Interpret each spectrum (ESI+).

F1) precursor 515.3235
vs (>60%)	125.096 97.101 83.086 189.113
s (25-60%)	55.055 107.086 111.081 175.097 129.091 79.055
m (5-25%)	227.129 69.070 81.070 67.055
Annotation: Low-mass fragments fit 125.096 C8H13O+, 107.086 C8H11+, 97.101 C7H13+, 83.086 C6H11+, 55.055 C4H7+. Ranked ion formulas (unconfirmed): C27H47O9+, score 0.21. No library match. Eluted at 309 s.

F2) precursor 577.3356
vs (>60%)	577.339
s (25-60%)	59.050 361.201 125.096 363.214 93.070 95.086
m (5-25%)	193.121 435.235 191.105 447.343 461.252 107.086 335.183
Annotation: C30H50NaO9+; most likely C30H50O9 as [M+Na]+. No structure assigned. Eluted at 310 s.

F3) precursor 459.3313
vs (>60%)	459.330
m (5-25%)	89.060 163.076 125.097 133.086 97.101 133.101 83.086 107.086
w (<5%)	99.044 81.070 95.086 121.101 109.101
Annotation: Low-mass fragments fit 133.101 C10H13+, 133.086 C6H13O3+, 125.097 C8H13O+, 97.101 C7H13+, 89.060 C4H9O2+. Ranked ion formulas (unconfirmed): C25H47O7+, score 0.84. Top candidate: [M+H]+ of C25H46O7. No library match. Eluted at 312 s.

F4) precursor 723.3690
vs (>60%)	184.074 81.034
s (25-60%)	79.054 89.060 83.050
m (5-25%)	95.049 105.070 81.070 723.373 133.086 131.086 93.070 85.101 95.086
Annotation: Low-mass fragments fit 95.049 C6H7O+, 89.060 C4H9O2+, 83.050 C5H7O+, 81.034 C5H5O+, 79.054 C6H7+. No formula scored well. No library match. Eluted at 308 s.

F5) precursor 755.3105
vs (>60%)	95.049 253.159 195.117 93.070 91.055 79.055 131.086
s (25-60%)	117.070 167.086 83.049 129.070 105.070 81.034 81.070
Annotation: Ion formula probably C34H52NaO17+. This ion alone may not settle the call. Eluted at 312 s.

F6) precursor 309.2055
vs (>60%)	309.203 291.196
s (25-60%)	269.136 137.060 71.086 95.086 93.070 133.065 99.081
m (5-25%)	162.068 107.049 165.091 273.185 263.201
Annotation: Losses from the precursor: H2O to 291.196, 2 H2O to 273.185, CH2O2 to 263.201. Low-mass fragments fit 107.049 C7H7O+, 99.081 C6H11O+, 95.086 C7H11+, 93.070 C7H9+, 71.086 C5H11+. No formula scored well. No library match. Eluted at 309 s.

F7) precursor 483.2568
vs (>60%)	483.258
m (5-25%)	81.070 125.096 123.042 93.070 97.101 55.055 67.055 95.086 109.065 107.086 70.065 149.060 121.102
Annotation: Low-mass fragments fit 125.096 C8H13O+, 97.101 C7H13+, 93.070 C7H9+, 81.070 C6H9+, 55.055 C4H7+. No formula scored well. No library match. Eluted at 308 s.

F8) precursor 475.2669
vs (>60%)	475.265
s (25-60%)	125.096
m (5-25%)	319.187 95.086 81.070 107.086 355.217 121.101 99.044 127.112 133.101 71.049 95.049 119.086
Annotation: Low-mass fragments fit 125.096 C8H13O+, 121.101 C9H13+, 107.086 C8H11+, 95.086 C7H11+, 81.070 C6H9+. No formula scored well. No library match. Eluted at 310 s.

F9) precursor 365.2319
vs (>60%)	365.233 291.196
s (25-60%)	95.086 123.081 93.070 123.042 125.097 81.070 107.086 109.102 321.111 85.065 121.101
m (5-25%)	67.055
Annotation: Ion formula C21H33O5+; adduct and structure open. This scan alone may not settle the call. Eluted at 309 s.

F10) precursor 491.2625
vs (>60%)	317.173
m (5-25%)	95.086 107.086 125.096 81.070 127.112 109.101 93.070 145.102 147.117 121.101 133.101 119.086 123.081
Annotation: Low-mass fragments fit 127.112 C8H15O+, 125.096 C8H13O+, 107.086 C8H11+, 95.086 C7H11+, 81.070 C6H9+. Ranked ion formulas (unconfirmed): C25H40NaO8+, score 0.13. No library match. Eluted at 311 s.

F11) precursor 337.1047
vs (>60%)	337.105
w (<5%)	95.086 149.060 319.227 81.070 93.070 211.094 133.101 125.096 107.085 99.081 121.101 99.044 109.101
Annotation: Ion formula probably C18H18NaO5+. Eluted at 312 s.

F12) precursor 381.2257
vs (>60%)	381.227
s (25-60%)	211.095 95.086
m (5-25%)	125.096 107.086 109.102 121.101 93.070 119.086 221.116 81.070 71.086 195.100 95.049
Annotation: Low-mass fragments fit 125.096 C8H13O+, 121.101 C9H13+, 109.102 C8H13+, 107.086 C8H11+, 95.086 C7H11+. No formula scored well. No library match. Eluted at 310 s.

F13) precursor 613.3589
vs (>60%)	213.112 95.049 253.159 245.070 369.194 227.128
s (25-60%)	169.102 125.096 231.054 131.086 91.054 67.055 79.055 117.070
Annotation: Low-mass fragments fit 169.102 C13H13+, 131.086 C10H11+, 125.096 C8H13O+, 95.049 C6H7O+, 91.054 C7H7+. No formula scored well. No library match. Eluted at 310 s.

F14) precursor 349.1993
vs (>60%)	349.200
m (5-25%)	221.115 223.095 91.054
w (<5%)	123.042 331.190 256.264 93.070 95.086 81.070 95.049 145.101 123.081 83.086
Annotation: Losses from the precursor: H2O to 331.190. C18H30NaO5+; most likely C18H30O5 as [M+Na]+. No structure assigned. This scan alone may not settle the call. Eluted at 308 s.

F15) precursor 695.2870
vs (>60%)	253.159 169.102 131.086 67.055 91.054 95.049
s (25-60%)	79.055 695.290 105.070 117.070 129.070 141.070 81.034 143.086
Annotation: Ion formula probably C32H48NaO15+. This ion alone may not settle the call. Eluted at 311 s.

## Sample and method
Organism: Homo sapiens
Mass spectrometer: Q Exactive
Swab type: S2
Material: feces
Method: C18 RP-UHPLC Q Exactive positive
Extract: 90% methanol
Data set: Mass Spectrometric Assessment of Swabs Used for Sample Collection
Keywords: Swab, metabolomics, GNPS, feces
